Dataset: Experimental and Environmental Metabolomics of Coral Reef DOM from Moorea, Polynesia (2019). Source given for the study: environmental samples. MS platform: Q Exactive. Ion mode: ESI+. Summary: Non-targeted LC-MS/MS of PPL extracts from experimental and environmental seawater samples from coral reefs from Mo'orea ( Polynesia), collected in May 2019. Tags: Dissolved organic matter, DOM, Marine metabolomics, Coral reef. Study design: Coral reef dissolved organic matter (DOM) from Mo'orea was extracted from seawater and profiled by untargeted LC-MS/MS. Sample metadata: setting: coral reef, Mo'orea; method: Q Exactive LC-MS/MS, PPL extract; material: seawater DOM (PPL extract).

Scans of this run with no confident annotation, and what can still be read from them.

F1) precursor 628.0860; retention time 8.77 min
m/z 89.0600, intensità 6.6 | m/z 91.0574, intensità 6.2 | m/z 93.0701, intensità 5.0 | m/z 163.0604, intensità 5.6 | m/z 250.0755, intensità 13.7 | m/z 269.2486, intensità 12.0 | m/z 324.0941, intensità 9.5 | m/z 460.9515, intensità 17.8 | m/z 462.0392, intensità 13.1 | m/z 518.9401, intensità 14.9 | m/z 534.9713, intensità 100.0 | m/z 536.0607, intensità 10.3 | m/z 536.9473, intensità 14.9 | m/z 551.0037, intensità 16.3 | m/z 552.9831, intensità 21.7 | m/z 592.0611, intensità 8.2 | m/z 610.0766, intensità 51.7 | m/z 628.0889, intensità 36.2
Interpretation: Precursor loses H2O to 610.0766. Fragments with one fitting formula: 163.0604 C6H11O5+, 93.0701 C7H9+, 89.0600 C4H9O2+.

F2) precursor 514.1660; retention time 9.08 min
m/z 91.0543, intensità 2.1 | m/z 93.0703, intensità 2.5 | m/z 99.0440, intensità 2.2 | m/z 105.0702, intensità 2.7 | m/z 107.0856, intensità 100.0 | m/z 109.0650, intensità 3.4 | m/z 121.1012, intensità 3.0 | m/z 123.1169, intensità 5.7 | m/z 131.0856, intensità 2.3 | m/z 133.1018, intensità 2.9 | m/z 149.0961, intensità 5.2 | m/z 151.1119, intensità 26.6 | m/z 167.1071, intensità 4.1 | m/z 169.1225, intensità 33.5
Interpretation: Fragments with one fitting formula: 169.1225 C10H17O2+, 151.1119 C10H15O+, 107.0856 C8H11+. Ranked ion formulas (unconfirmed): C17H34NNaO13P+ (100% of fragment height).

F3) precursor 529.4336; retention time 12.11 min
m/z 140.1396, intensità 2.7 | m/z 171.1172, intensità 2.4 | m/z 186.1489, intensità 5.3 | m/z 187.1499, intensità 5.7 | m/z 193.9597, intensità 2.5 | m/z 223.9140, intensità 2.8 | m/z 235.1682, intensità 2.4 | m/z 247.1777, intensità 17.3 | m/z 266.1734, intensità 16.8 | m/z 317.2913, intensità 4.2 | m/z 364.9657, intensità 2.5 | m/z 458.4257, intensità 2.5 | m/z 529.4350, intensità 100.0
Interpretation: Likely formula C31H58N2O3 ([M+Na]+, ion C31H58N2NaO3+). This ion alone may not settle the call. Confidence 0.76.
